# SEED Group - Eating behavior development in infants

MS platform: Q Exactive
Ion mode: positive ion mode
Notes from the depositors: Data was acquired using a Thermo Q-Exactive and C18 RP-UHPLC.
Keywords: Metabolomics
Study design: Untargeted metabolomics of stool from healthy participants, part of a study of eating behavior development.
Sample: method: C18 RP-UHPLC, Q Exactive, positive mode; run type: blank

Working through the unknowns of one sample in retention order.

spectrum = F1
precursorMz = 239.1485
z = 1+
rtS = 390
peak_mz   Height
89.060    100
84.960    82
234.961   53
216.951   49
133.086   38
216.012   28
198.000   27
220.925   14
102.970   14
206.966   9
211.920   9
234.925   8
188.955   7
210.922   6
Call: Likely pentaethylene glycol, OCCOCCOCCOCCOCCO (C10H22O6, [M+H]+). Much of the strong signal is not assigned to this ion.

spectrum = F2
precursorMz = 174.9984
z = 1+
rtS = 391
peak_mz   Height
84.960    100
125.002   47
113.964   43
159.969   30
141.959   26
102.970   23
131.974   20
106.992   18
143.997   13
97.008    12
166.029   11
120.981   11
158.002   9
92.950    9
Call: Likely inorganic or metal-containing ion. Confidence 0.80.

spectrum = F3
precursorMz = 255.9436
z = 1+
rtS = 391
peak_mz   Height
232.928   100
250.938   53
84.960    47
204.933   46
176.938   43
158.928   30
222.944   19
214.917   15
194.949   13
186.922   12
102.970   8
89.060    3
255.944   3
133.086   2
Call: Likely inorganic or metal-containing ion. Confidence 0.80.
